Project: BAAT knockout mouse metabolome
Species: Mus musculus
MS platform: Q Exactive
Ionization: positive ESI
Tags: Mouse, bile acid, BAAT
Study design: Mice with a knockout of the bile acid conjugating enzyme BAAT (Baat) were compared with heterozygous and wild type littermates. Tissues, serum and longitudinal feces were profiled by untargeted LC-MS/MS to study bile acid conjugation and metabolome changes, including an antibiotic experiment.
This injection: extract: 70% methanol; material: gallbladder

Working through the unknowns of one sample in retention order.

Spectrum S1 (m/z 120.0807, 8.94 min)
peak 120.0807 / 999 "C8H10N+ precursor"
peak 103.0541 / 267 "C8H7+ (NH3 lost)"
peak 93.0697 / 93 "C7H9+ (HCN lost)"
peak 102.0914 / 75
peak 91.0621 / 66
peak 64.0538 / 32
peak 111.1355 / 28
Annotation: The ion is C8H10N+. This scan alone may not settle the call. Confidence 0.98.

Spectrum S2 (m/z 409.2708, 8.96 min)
peak 112.9998 / 999 "CH6O4P+"
peak 169.0260 / 452 "C4H10O5P+"
peak 83.0853 / 114 "C6H11+"
peak 69.0700 / 112 "C5H9+"
peak 57.0337 / 109 "C3H5O+"
peak 97.1010 / 68 "C7H13+"
peak 57.0701 / 67 "C4H9+"
peak 55.0544 / 64 "C4H7+"
peak 95.0854 / 57 "C7H11+"
peak 91.0628 / 48
peak 71.0854 / 47 "C5H11+"
peak 81.0699 / 42 "C6H9+"
peak 111.1164 / 39
Annotation: Likely formula C20H41O6P ([M+H]+, ion C20H42O6P+). Confidence 0.90.
Possible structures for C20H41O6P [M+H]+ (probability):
- 19% CCCCCCCCCCCCCCCC1OCC(COP(=O)(O)OC)O1 (in silico)
- 81% other

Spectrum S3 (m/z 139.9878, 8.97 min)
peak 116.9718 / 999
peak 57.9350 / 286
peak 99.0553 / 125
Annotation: Likely inorganic or metal-containing ion. Confidence 0.80.

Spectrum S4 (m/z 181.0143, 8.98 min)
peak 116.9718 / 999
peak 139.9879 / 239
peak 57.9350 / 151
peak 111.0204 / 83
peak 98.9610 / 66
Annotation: Likely inorganic or metal-containing ion. Confidence 0.80.

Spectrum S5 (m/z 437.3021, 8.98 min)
peak 112.9998 / 999 "CH6O4P+"
peak 97.1010 / 150 "C7H13+"
peak 83.0854 / 140 "C6H11+"
peak 69.0700 / 130 "C5H9+"
peak 75.0439 / 105 "C3H7O2+"
peak 55.0544 / 104 "C4H7+"
peak 57.0701 / 80 "C4H9+"
peak 95.0853 / 72 "C7H11+"
peak 71.0855 / 66 "C5H11+"
peak 187.0367 / 62 "C4H12O6P+"
peak 67.0544 / 60 "C5H7+"
peak 81.0698 / 58 "C6H9+"
peak 111.1168 / 48 "C8H15+"
peak 85.1013 / 33
Annotation: Likely formula C22H45O6P ([M+H]+, ion C22H46O6P+). Confidence 0.81.
Possible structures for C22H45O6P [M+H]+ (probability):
- 18% CCCCCCCCC=CCCCCCCCCOCC(O)COP(=O)(O)OC (in silico)
- 82% other

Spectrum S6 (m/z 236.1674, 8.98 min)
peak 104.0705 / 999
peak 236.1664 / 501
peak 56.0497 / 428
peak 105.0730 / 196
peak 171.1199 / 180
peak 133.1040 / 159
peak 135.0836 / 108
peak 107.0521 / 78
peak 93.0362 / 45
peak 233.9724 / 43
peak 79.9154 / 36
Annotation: Ranked ion formulas (unconfirmed): C11H26NO2S+ (90% of fragment height). Top candidate: [M+H]+ of C11H25NO2S. Assuming C11H26NO2S+: fragment formulas: 171.1199 C10H19S+, 135.0836 C6H15OS+, 133.1040 C7H17S+, 107.0521 C4H11OS+, 104.0705 C4H10NO2+, 93.0362 C3H9OS+, 56.0497 C3H6N+.

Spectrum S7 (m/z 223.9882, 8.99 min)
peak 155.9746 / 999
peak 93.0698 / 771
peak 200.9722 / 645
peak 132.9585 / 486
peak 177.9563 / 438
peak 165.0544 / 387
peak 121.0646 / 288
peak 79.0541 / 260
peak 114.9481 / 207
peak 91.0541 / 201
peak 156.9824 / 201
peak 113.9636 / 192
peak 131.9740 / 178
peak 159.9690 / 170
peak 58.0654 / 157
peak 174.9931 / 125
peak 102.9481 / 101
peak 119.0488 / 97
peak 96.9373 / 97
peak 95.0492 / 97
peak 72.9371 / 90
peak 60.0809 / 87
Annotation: Likely inorganic or metal-containing ion. Confidence 0.80.

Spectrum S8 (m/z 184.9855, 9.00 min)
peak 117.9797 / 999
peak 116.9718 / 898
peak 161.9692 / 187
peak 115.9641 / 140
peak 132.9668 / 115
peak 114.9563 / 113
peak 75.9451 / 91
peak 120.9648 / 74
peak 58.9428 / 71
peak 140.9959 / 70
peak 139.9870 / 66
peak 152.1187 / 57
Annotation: Likely inorganic or metal-containing ion. Confidence 0.80.

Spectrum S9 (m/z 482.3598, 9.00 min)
peak 112.9997 / 999 "CH6O4P+"
peak 97.1010 / 158 "C7H13+"
peak 83.0856 / 147 "C6H11+"
peak 437.3006 / 141 "C22H46O6P+ (C2H7N lost)"
peak 69.0699 / 130 "C5H9+"
peak 111.1168 / 103 "C8H15+"
peak 57.0700 / 99 "C4H9+"
peak 75.0438 / 88 "C3H7O2+"
peak 67.0544 / 65 "C5H7+"
peak 95.0852 / 62 "C7H11+"
peak 277.9415 / 60
peak 55.0546 / 57 "C4H7+"
Annotation: Ion formula probably C24H53NO6P+. Confidence 0.77.
Possible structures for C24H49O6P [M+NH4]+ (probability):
- 10% CCCCCCCCC=CCCCCCCCCCCOCC(O)COP(=O)(O)OC (in silico)
- 3% CCCCCCCCC=CCCCCCCCCOCC(O)COP(=O)(OC)OCC (in silico)
- 87% other

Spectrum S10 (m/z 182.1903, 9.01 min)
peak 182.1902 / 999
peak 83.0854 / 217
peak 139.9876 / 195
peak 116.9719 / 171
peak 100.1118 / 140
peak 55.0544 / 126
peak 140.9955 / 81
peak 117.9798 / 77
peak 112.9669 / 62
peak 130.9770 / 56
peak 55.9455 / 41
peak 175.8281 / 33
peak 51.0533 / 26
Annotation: The ion is C12H24N+.

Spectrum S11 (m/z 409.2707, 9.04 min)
peak 112.9998 / 999 "CH6O4P+"
peak 169.0258 / 601 "C4H10O5P+"
peak 83.0855 / 119 "C6H11+"
peak 91.0697 / 115
peak 57.0339 / 112 "C3H5O+"
peak 69.0699 / 104 "C5H9+"
peak 57.0702 / 89 "C4H9+"
peak 97.1010 / 74 "C7H13+"
peak 55.0545 / 70 "C4H7+"
peak 95.0858 / 59 "C7H11+"
peak 111.1174 / 56 "C8H15+"
peak 71.0856 / 55 "C5H11+"
peak 174.1294 / 53
peak 102.8757 / 51
peak 199.9682 / 51
peak 65.0900 / 46
Annotation: Likely formula C20H41O6P ([M+H]+, ion C20H42O6P+). Confidence 0.89.
Possible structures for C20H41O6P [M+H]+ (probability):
- 19% CCCCCCCCCCCCCCCC1OCC(COP(=O)(O)OC)O1 (in silico)
- 81% other

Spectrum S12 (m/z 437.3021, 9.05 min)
peak 112.9997 / 999 "CH6O4P+"
peak 69.0700 / 142 "C5H9+"
peak 97.1012 / 122 "C7H13+"
peak 83.0853 / 115 "C6H11+"
peak 75.0439 / 94 "C3H7O2+"
peak 55.0544 / 89 "C4H7+"
peak 57.0700 / 88 "C4H9+"
peak 81.0698 / 67 "C6H9+"
peak 95.0855 / 64 "C7H11+"
peak 111.1165 / 61 "C8H15+"
peak 71.0855 / 57 "C5H11+"
peak 187.0365 / 41 "C4H12O6P+"
peak 169.0257 / 33
Annotation: Likely formula C22H45O6P ([M+H]+, ion C22H46O6P+). Confidence 0.82.
Possible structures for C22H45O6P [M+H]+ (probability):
- 18% CCCCCCCCC=CCCCCCCCCOCC(O)COP(=O)(O)OC (in silico)
- 82% other

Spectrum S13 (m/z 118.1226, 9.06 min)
peak 118.1225 / 999 "C6H16NO+ precursor"
peak 100.1119 / 545 "C6H14N+ (H2O lost)"
peak 72.0807 / 245 "C4H10N+ (C2H6O lost)"
peak 55.0545 / 64 "C4H7+ (C2H9NO lost)"
peak 74.0964 / 56 "C4H12N+ (C2H4O lost)"
peak 58.0653 / 54 "C3H8N+ (C3H8O lost)"
peak 73.0648 / 40 "C4H9O+ (C2H7N lost)"
peak 86.0962 / 25 "C5H12N+ (CH4O lost)"
peak 59.0730 / 24
peak 95.0491 / 17
Annotation: Likely N,N-Diethylethanolamine, CCN(CC)CCO (C6H15NO, [M+H]+). Class: Organonitrogen compounds. Confidence 0.88.
Possible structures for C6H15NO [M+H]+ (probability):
- 88% N,N-Diethylethanolamine, CCN(CC)CCO
- 12% other

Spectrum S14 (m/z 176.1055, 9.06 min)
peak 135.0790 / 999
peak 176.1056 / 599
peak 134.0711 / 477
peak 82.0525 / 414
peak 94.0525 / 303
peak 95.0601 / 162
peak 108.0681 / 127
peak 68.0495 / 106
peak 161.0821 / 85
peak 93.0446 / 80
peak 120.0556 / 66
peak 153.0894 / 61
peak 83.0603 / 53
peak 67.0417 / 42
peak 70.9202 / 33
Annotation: Fragments with one fitting formula: 161.0821 C8H9N4+, 134.0711 C7H8N3+, 120.0556 C6H6N3+, 68.0495 C4H6N+.

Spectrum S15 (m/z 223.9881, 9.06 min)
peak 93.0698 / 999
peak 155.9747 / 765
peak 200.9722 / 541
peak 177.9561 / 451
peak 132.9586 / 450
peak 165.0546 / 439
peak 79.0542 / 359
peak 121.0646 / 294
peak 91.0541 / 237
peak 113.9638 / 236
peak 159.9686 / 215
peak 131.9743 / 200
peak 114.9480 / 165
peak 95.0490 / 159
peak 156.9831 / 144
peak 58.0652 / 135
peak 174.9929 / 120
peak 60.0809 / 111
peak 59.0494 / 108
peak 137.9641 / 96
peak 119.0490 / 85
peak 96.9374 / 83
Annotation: Likely inorganic or metal-containing ion. Confidence 0.80.
